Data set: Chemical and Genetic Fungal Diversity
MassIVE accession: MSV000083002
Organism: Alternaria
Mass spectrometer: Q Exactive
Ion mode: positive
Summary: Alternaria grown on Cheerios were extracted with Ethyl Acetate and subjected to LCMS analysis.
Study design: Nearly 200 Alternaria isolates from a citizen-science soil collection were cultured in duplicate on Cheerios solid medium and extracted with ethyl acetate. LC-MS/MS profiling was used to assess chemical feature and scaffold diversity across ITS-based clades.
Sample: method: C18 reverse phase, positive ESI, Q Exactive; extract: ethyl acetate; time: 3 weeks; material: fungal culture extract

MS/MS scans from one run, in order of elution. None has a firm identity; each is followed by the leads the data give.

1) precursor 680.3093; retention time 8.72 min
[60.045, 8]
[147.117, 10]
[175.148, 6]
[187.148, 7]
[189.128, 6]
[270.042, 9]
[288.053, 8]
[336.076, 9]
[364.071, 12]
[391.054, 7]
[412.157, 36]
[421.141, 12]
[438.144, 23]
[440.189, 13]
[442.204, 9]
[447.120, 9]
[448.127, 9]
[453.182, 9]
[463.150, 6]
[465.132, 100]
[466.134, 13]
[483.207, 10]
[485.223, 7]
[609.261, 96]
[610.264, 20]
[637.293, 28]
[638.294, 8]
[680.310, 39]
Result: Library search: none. No formula scored well. Small ions: 147.117 C11H15+, 60.045 C2H6NO+.

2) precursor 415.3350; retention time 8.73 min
[57.070, 11] C4H9+
[58.065, 20] C3H8N+
[69.070, 10] C5H9+
[71.086, 11] C5H11+
[72.044, 22] C3H6NO+
[78.037, 15] C2H8NS+
[81.070, 9] C6H9+
[83.085, 7] C6H11+
[85.101, 8] C6H13+
[95.085, 14] C7H11+
[97.101, 8] C7H13+
[102.037, 25] C4H8NS+
[109.101, 10] C8H13+
[114.037, 9] C5H8NS+
[119.086, 18] C9H11+
[131.064, 19] C5H11N2S+
[132.048, 21] C5H10NOS+
[149.074, 100] C5H13N2OS+
[200.092, 18]
[214.107, 11]
[267.268, 13] C18H35O+
[271.206, 12]
[296.295, 7] C19H38NO+
[312.170, 11]
[338.305, 65] C21H40NO2+ (loss of C2H7NS)
[339.308, 9]
[398.269, 20]
[415.336, 48] precursor
Result: Ion formula probably C23H47N2O2S+.
Chance of each structure for C23H46N2O2S [M+H]+: CCCCCCCCCCCCCCCCCC(=O)NCCC(=O)NCCS (in silico) (0.13); none of these (0.87)

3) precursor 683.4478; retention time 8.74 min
[57.070, 3] C4H9+
[60.045, 3] C2H6NO+
[67.054, 3] C5H7+
[69.070, 3] C5H9+
[81.070, 4] C6H9+
[83.086, 2] C6H11+
[93.070, 2] C7H9+
[95.086, 4] C7H11+
[100.112, 4] C6H14N+
[107.086, 2] C8H11+
[109.101, 3] C8H13+
[119.086, 2] C9H11+
[197.042, 2]
[210.149, 8] C12H20NO2+
[228.159, 4] C12H22NO3+
[306.279, 5] C20H36NO+
[337.274, 4] C21H37O3+
[347.183, 2] C16H23N6O3+
[385.198, 2] C19H25N6O3+
[403.208, 2] C19H27N6O4+
[491.382, 3]
[505.400, 2]
[567.402, 2] C32H51N6O3+
[593.421, 2]
[647.427, 6] C37H55N6O4+ (loss of 2 H2O)
[665.438, 33] C37H57N6O5+ (loss of H2O)
[666.443, 8]
[683.447, 100] precursor
Result: Ion formula probably C37H59N6O6+.

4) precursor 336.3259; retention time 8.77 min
[55.055, 26] C4H7+
[57.070, 19] C4H9+
[67.054, 41] C5H7+
[69.070, 65] C5H9+
[71.086, 15] C5H11+
[81.070, 83] C6H9+
[83.085, 64] C6H11+
[93.070, 18] C7H9+
[95.085, 93] C7H11+
[97.101, 53] C7H13+
[100.076, 15] C5H10NO+
[107.085, 17] C8H11+
[109.101, 61] C8H13+
[111.117, 19] C8H15+
[114.091, 15] C6H12NO+
[121.101, 28]
[123.117, 37] C9H15+
[133.101, 17] C10H13+
[135.117, 24] C10H15+
[137.132, 16] C10H17+
[147.117, 15] C11H15+
[149.132, 17] C11H17+
[161.132, 14] C12H17+
[229.959, 38]
[301.289, 35] C22H37+ (loss of H2O + NH3)
[313.069, 19]
[319.299, 100] C22H39O+ (loss of NH3)
[336.326, 60] precursor
Result: Tentatively the lipid FA 22:2 amide (C22H41NO, [M+H]+).

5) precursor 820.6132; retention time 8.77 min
[57.070, 54] C4H9+
[87.044, 17] C4H7O2+
[89.060, 100]
[121.065, 13] C8H9O+
[130.086, 7]
[131.070, 7] C6H11O3+
[133.086, 70]
[135.080, 5] C9H11O+
[147.080, 11] C10H11O+
[149.096, 7] C10H13O+
[163.112, 4] C11H15O+
[165.091, 8] C10H13O2+
[175.096, 4] C8H15O4+
[177.112, 22]
[177.127, 4] C12H17O+
[209.117, 5] C12H17O3+
[221.137, 4]
[233.190, 6] C16H25O+
[259.206, 6] C18H27O+
[261.221, 5] C18H29O+
[277.216, 14] C18H29O2+
[289.252, 3]
[321.242, 3]
[389.341, 11] C26H45O2+
[691.461, 10] C36H67O12+
[692.464, 3]
[803.586, 4] C44H83O12+ (loss of NH3)
[820.617, 10] precursor
Result: Ion C44H86NO12+, likely [M+NH4]+ of C44H82O12; structure open.
Chance of each structure for C44H82O12 [M+NH4]+: CC(C)(C)CC(C)(C)c1ccc(OCCOCCOCCOCCOCCOCCOCCOCCOCCOCCOCCO)c(C(C)(C)CC(C)(C)C)c1 (in silico) (0.10); none of these (0.90)

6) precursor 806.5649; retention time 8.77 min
[57.070, 3]
[67.054, 9] C5H7+
[69.070, 6] C5H9+
[71.073, 4]
[81.070, 11] C6H9+
[83.086, 5] C6H11+
[86.096, 44] C5H12N+
[87.100, 2]
[89.060, 3]
[93.070, 3]
[95.085, 10] C7H11+
[97.101, 3]
[107.085, 3]
[109.101, 5] C8H13+
[121.101, 3]
[123.117, 3]
[135.117, 3]
[146.982, 100] C2H5NaO4P+
[184.073, 13]
[188.008, 5] C4H8NNaO4P+
[601.518, 8]
[622.487, 7]
[623.499, 26]
[624.503, 7]
[746.480, 4]
[747.491, 18] C41H73NaO8P+ (loss of C3H9N)
[748.494, 5]
[806.564, 20] precursor
Result: Ion C44H82NNaO8P+, likely [M+Na]+ of C44H82NO8P; structure open.

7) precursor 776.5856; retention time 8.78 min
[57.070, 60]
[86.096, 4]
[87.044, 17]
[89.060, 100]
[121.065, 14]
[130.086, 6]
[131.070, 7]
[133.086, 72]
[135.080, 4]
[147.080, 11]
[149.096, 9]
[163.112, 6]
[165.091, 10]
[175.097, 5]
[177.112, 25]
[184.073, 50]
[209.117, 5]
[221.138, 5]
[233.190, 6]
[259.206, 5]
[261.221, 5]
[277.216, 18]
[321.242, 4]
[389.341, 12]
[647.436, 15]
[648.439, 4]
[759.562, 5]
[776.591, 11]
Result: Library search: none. No formula scored well. Small ions: 163.112 C11H15O+, 149.096 C10H13O+, 133.086 C6H13O3+, 131.070 C6H11O3+, 130.086 C6H12NO2+, 121.065 C8H9O+, 89.060 C4H9O2+, 87.044 C4H7O2+, 57.070 C4H9+. Commonly read as 133.086 (polyethylene glycol unit), 89.060 (polyethylene glycol unit), though other structures fit.

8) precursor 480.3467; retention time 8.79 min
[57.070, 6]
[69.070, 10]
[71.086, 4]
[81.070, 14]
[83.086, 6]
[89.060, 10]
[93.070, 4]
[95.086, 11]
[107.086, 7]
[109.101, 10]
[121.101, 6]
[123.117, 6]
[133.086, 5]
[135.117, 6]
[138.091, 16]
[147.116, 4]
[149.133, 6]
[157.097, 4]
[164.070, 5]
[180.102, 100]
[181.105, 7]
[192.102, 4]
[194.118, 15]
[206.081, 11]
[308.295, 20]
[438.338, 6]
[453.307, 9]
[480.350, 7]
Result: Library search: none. Formula candidates: C31H46NO3+, score 0.82. If right, neutral C31H45NO3, [M+H]+. Assuming C31H46NO3+: fragment formulas: 308.295 C20H38NO+, 206.081 C11H12NO3+, 194.118 C11H16NO2+, 192.102 C11H14NO2+, 180.102 C10H14NO2+, 164.070 C9H10NO2+, 149.133 C11H17+, 138.091 C8H12NO+, 135.117 C10H15+, 123.117 C9H15+, 109.101 C8H13+, 107.086 C8H11+, 95.086 C7H11+, 83.086 C6H11+, 81.070 C6H9+, 71.086 C5H11+, 69.070 C5H9+, 57.070 C4H9+.

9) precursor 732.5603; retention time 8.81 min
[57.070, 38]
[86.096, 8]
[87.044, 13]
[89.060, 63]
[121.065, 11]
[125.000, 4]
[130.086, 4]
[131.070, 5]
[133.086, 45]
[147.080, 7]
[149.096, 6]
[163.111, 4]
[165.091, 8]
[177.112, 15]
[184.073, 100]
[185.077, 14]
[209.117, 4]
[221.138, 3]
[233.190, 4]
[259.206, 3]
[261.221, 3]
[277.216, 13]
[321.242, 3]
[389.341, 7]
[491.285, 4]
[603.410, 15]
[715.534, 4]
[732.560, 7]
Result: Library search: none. No formula scored well. Small ions: 149.096 C10H13O+, 133.086 C6H13O3+, 121.065 C8H9O+, 89.060 C4H9O2+, 87.044 C4H7O2+, 86.096 C5H12N+, 57.070 C4H9+. Commonly read as 133.086 (polyethylene glycol unit), 89.060 (polyethylene glycol unit), though other structures fit.

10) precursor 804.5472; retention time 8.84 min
[57.070, 8] C4H9+
[67.054, 11] C5H7+
[71.073, 4]
[79.054, 3]
[81.070, 14] C6H9+
[83.085, 3]
[86.096, 46] C5H12N+
[87.044, 3]
[89.060, 14]
[93.070, 4] C7H9+
[95.085, 11] C7H11+
[107.085, 3]
[109.101, 5] C8H13+
[121.101, 3]
[123.117, 3]
[133.086, 10]
[146.982, 100] C2H5NaO4P+
[177.112, 3]
[184.073, 8]
[188.008, 5] C4H8NNaO4P+
[277.216, 2]
[465.237, 4]
[599.503, 8]
[621.484, 37]
[622.487, 9]
[745.476, 23] C41H71NaO8P+ (loss of C3H9N)
[746.480, 6]
[804.544, 24] precursor
Result: Tentatively the lipid PC 36:4 (C44H80NO8P, [M+Na]+).

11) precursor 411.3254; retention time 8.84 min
[57.070, 19] C4H9+
[69.070, 100] C5H9+
[81.070, 14] C6H9+
[83.085, 30] C6H11+
[95.085, 15] C7H11+
[107.085, 12] C8H11+
[109.101, 14] C8H13+
[121.101, 9]
[125.132, 12] C9H17+
[135.080, 24] C9H11O+
[143.085, 8] C11H11+
[159.117, 8] C12H15+
[170.117, 13]
[173.096, 11] C12H13O+
[182.117, 58]
[191.107, 20] C12H15O2+
[213.164, 15] C16H21+
[214.107, 80]
[225.163, 10] C17H21+
[229.158, 9] C16H21O+
[231.174, 8] C16H23O+
[269.190, 11] C19H25O+
[285.184, 8] C19H25O2+
[287.200, 9] C19H27O2+
[353.283, 32] C25H37O+ (loss of C3H6O)
[393.310, 8]
[394.273, 22]
[411.324, 99] precursor
Result: Composition C28H43O2+; not identified further. This scan alone may not settle the call.

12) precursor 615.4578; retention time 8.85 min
[57.070, 1]
[67.054, 2] C5H7+
[69.070, 2]
[81.070, 3] C6H9+
[93.070, 2]
[95.085, 3] C7H11+
[107.085, 1]
[109.101, 2]
[121.101, 1]
[135.117, 1]
[306.278, 1]
[315.065, 4]
[316.071, 2]
[335.219, 2]
[337.234, 54] C18H34NaO4+
[338.238, 5]
[615.457, 100] precursor
Result: Ion formula probably C36H64NaO6+. This scan alone may not settle the call.

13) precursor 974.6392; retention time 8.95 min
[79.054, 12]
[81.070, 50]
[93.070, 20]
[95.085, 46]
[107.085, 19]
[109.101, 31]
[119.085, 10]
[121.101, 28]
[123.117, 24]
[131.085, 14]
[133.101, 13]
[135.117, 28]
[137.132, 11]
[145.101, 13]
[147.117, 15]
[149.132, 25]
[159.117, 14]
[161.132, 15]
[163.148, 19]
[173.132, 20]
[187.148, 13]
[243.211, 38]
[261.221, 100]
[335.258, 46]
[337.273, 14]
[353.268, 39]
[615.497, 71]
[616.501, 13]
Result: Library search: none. No formula scored well. Small ions: 173.132 C13H17+, 163.148 C12H19+, 161.132 C12H17+, 159.117 C12H15+, 149.132 C11H17+, 147.117 C11H15+, 145.101 C11H13+, 137.132 C10H17+, 135.117 C10H15+, 133.101 C10H13+, 131.085 C10H11+, 123.117 C9H15+, 119.085 C9H11+, 109.101 C8H13+, 107.085 C8H11+, 95.085 C7H11+, 93.070 C7H9+, 81.070 C6H9+, 79.054 C6H7+.

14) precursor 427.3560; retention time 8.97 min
[55.055, 22] C4H7+
[57.070, 67] C4H9+
[69.070, 82] C5H9+
[81.070, 36] C6H9+
[83.086, 43] C6H11+
[89.060, 83]
[93.070, 22] C7H9+
[95.086, 54] C7H11+
[97.101, 36] C7H13+
[107.086, 23] C8H11+
[109.101, 40] C8H13+
[121.065, 89] C8H9O+
[121.101, 23]
[123.117, 20] C9H15+
[133.086, 52]
[133.101, 18] C10H13+
[135.117, 20] C10H15+
[147.117, 19] C11H15+
[148.112, 25]
[149.096, 18] C10H13O+
[159.117, 18] C12H15+
[165.091, 49] C10H13O2+
[175.112, 27] C12H15O+
[297.221, 18] C21H29O+
[311.237, 22] C22H31O+
[315.180, 42]
[409.348, 29] C29H45O+ (loss of H2O)
[427.357, 100] precursor
Result: Composition C29H47O2+; not identified further. This scan alone may not settle the call.

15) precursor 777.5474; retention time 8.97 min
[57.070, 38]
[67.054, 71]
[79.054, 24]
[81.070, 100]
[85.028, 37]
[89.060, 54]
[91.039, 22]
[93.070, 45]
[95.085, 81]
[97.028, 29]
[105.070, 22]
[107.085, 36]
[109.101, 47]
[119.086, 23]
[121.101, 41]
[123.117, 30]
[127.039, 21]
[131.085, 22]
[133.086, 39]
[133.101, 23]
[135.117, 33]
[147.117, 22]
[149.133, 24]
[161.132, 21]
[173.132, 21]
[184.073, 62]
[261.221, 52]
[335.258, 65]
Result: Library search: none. No formula scored well. Small ions: 173.132 C13H17+, 161.132 C12H17+, 149.133 C11H17+, 147.117 C11H15+, 135.117 C10H15+, 133.101 C10H13+, 133.086 C6H13O3+, 131.085 C10H11+, 127.039 C6H7O3+, 123.117 C9H15+, 119.086 C9H11+, 109.101 C8H13+, 107.085 C8H11+, 105.070 C8H9+, 97.028 C5H5O2+, 95.085 C7H11+, 93.070 C7H9+, 91.039 C3H7O3+, 89.060 C4H9O2+, 85.028 C4H5O2+, 81.070 C6H9+, 79.054 C6H7+, 67.054 C5H7+, 57.070 C4H9+. Commonly read as 133.086 (polyethylene glycol unit), 89.060 (polyethylene glycol unit), though other structures fit.

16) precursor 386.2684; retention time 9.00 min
[81.070, 8] C6H9+
[93.070, 5] C7H9+
[95.086, 12] C7H11+
[105.070, 16] C8H9+
[107.086, 7] C8H11+
[109.101, 5] C8H13+
[119.085, 8] C9H11+
[121.101, 8]
[122.096, 10] C8H12N+
[135.117, 9] C10H15+
[147.117, 6] C11H15+
[170.118, 47] C9H16NO2+
[173.132, 29] C13H17+
[175.148, 12] C13H19+
[182.118, 7] C10H16NO2+
[189.163, 6] C14H21+
[191.179, 16] C14H23+
[196.097, 9] C10H14NO3+
[196.133, 24] C11H18NO2+
[199.148, 8] C15H19+
[214.107, 100]
[215.110, 5]
[247.167, 5]
[311.188, 5]
[358.274, 6] C23H36NO2+ (loss of CO)
[368.258, 62] C24H34NO2+ (loss of H2O)
[369.262, 10]
[386.269, 99] precursor
Result: Ion C24H36NO3+, likely [M+H]+ of C24H35NO3; structure open.

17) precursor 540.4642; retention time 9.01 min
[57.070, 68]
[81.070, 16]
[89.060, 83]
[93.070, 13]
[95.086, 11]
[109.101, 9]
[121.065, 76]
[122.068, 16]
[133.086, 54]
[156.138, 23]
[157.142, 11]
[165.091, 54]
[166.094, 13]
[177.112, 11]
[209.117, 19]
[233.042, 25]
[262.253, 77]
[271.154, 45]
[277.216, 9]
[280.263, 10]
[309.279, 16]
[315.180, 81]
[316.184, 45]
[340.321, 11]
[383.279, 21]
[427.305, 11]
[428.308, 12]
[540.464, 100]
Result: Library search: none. No formula scored well. Small ions: 165.091 C10H13O2+, 156.138 C9H18NO+, 133.086 C6H13O3+, 121.065 C8H9O+, 109.101 C8H13+, 95.086 C7H11+, 93.070 C7H9+, 89.060 C4H9O2+, 81.070 C6H9+, 57.070 C4H9+. Commonly read as 133.086 (polyethylene glycol unit), 89.060 (polyethylene glycol unit), though other structures fit.

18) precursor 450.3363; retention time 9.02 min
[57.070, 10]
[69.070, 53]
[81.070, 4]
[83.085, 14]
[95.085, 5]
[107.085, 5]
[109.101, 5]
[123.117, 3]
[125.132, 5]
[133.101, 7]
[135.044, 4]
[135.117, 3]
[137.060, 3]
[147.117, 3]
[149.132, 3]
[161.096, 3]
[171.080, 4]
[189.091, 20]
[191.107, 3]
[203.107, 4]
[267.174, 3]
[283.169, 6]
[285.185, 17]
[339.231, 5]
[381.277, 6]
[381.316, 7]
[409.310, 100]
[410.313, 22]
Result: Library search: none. Formula candidates: C30H44NO2+, score 0.74. Assuming C30H44NO2+: peaks explained: 409.310 C28H41O2+, 381.316 C27H41O+, 339.231 C23H31O2+, 285.185 C19H25O2+, 283.169 C19H23O2+, 203.107 C13H15O2+, 189.091 C12H13O2+, 171.080 C12H11O+, 133.101 C10H13+, 125.132 C9H17+, 109.101 C8H13+, 107.085 C8H11+, 95.085 C7H11+, 83.085 C6H11+, 81.070 C6H9+, 69.070 C5H9+, 57.070 C4H9+.

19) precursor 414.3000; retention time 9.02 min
[58.065, 10] C3H8N+
[69.070, 9] C5H9+
[95.085, 6] C7H11+
[109.101, 5] C8H13+
[119.085, 14] C9H11+
[123.117, 5] C9H15+
[145.101, 5] C11H13+
[149.132, 8] C11H17+
[170.117, 34] C9H16NO2+
[182.118, 17] C10H16NO2+
[183.121, 9]
[187.148, 9] C14H19+
[196.097, 8] C10H14NO3+
[196.133, 14] C11H18NO2+
[201.164, 9] C15H21+
[203.179, 7] C15H23+
[210.148, 7] C12H20NO2+
[214.107, 100]
[215.111, 16]
[219.211, 9] C16H27+
[227.180, 8] C17H23+
[312.169, 7]
[340.226, 5] C22H30NO2+ (loss of C4H10O)
[395.277, 7]
[395.330, 7]
[396.289, 40] C26H38NO2+ (loss of H2O)
[397.293, 8]
[414.299, 59] precursor
Result: Ion C26H40NO3+, likely [M+H]+ of C26H39NO3; structure open.
Chance of each structure for C26H39NO3 [M+H]+: CC=C(C)C1C=CC2CC(C)CC(C)C2C1C(O)=C1C(=O)C(C(C)CC)N(C)C1=O (0.28); Trichobotrysin E, CC=C(C)C1C(C)=CC2CCCC(C)C2C1C(O)=C1C(=O)C(C(C)CC)N(C)C1=O (0.17); none of these (0.55)
